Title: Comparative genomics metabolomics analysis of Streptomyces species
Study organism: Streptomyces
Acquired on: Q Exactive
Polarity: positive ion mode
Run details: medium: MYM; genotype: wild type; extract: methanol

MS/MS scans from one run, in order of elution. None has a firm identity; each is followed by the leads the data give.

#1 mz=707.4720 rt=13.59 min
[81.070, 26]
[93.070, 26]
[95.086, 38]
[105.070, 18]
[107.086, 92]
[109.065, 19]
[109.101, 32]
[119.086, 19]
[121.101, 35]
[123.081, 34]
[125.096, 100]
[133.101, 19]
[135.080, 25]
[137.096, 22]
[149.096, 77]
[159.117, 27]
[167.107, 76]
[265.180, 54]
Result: The ion is C40H67O10+.
Structure candidates, most likely first: Nigericin, COC1CC(CC2CCC(C)C(C(C)C(=O)O)O2)OC2(OC(C)(C3CCC(C)(C4OC(C5OC(O)(CO)C(C)CC5C)CC4C)O3)CC2C)C1C as [M+H-H2O]+, p=0.30; COC1CC(CC2CCC(C)C(C(C)C(=O)O)O2)OC2(OC(C)(C3CCC(C)(C4OC(C5OC(C=O)C(C)CC5C)CC4C)O3)CC2C)C1C as [M+H]+, p=0.14; Abierixin, COC1CC(CC(O)CCC(C)C=C(C)C(=O)O)OC2(OC(C)(C3CCC(C)(C4OC(C5OC(O)(CO)C(C)CC5C)CC4C)O3)CC2C)C1C as [M+H-H2O]+, p=0.05; not listed, p=0.51
Fragment ions: 265.180 C16H25O3+; 167.107 C10H15O2+; 159.117 C12H15+; 149.096 C10H13O+; 137.096 C9H13O+; 135.080 C9H11O+; 133.101 C10H13+; 125.096 C8H13O+; 123.081 C8H11O+; 121.101 C9H13+; 119.086 C9H11+; 109.101 C8H13+; 109.065 C7H9O+; 107.086 C8H11+; 105.070 C8H9+; 95.086 C7H11+; 93.070 C7H9+; 81.070 C6H9+

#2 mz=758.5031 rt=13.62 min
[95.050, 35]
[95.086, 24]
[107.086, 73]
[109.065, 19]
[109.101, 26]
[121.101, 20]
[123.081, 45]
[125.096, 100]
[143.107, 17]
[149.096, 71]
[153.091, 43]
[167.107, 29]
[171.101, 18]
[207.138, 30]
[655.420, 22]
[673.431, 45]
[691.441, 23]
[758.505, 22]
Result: By mass alone: 171.101 C9H15O3+, 149.096 C10H13O+, 143.107 C8H15O2+, 125.096 C8H13O+, 123.081 C8H11O+, 121.101 C9H13+, 109.101 C8H13+, 109.065 C7H9O+, 107.086 C8H11+, 95.086 C7H11+, 95.050 C6H7O+. Candidate ion formulas, none certain: C40H72NO12+ (100% of fragment height).

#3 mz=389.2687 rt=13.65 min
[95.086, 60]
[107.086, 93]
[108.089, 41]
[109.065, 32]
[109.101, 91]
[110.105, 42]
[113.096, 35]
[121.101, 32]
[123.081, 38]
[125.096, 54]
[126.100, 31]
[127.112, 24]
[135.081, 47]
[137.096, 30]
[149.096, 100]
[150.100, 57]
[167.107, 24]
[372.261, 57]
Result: Ion C24H37O4+, likely [M+H]+ of C24H36O4; structure open.
Fragment ions: 167.107 C10H15O2+; 149.096 C10H13O+; 137.096 C9H13O+; 135.081 C9H11O+; 127.112 C8H15O+; 125.096 C8H13O+; 123.081 C8H11O+; 121.101 C9H13+; 113.096 C7H13O+; 109.101 C8H13+; 109.065 C7H9O+; 107.086 C8H11+; 95.086 C7H11+

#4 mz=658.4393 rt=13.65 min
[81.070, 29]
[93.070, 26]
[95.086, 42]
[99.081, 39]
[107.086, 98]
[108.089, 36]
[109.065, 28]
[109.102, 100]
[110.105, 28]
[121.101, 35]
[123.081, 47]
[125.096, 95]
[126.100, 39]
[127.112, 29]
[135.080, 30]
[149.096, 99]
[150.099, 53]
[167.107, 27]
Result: Ion C39H61O8+, likely [M+H]+ of C39H60O8; structure open. The selected precursor is its M+1 isotope peak.

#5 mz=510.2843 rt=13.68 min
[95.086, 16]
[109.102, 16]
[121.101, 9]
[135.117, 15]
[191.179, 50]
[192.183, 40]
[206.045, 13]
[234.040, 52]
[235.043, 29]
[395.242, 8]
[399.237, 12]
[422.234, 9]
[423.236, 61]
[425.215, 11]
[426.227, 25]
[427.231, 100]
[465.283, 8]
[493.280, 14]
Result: By mass alone: 135.117 C10H15+, 121.101 C9H13+, 109.102 C8H13+, 95.086 C7H11+.

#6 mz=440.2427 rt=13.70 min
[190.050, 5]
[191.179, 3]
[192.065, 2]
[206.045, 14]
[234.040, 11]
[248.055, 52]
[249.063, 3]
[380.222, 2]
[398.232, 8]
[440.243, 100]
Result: Ion C26H34NO5+, likely [M+H]+ of C26H33NO5; structure open.
Structure candidates for C26H33NO5 [M+H]+, most likely first: COC(=O)c1ccc2c3c(c(O)c(O)c2n1)OC1(C)CCC2C(C)(C)CCCC2(C)C1C3 (in silico), p=0.10; not listed, p=0.90
Fragment ions: 440.243 C26H34NO5+ (precursor); 398.232 C24H32NO4+ (loss of C2H2O); 380.222 C24H30NO3+ (loss of C2H4O2); 248.055 C12H10NO5+; 234.040 C11H8NO5+; 206.045 C10H8NO4+; 192.065 C10H10NO3+; 191.179 C14H23+; 190.050 C10H8NO3+

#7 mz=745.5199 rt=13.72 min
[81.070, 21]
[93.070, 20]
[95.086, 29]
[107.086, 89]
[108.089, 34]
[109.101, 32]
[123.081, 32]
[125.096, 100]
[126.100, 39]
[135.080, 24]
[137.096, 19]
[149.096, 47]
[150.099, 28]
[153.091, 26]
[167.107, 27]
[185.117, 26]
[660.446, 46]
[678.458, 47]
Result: By mass alone: 149.096 C10H13O+, 137.096 C9H13O+, 135.080 C9H11O+, 125.096 C8H13O+, 123.081 C8H11O+, 109.101 C8H13+, 107.086 C8H11+, 95.086 C7H11+, 93.070 C7H9+, 81.070 C6H9+.

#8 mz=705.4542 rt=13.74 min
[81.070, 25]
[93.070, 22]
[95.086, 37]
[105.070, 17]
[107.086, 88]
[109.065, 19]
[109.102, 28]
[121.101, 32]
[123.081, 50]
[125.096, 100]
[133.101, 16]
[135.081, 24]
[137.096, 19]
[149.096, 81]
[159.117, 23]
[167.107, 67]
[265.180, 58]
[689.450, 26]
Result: Tentative composition C40H65O10+.
Fragment ions: 265.180 C16H25O3+; 167.107 C10H15O2+; 159.117 C12H15+; 149.096 C10H13O+; 137.096 C9H13O+; 135.081 C9H11O+; 133.101 C10H13+; 125.096 C8H13O+; 123.081 C8H11O+; 121.101 C9H13+; 109.102 C8H13+; 109.065 C7H9O+; 107.086 C8H11+; 105.070 C8H9+; 95.086 C7H11+; 93.070 C7H9+; 81.070 C6H9+
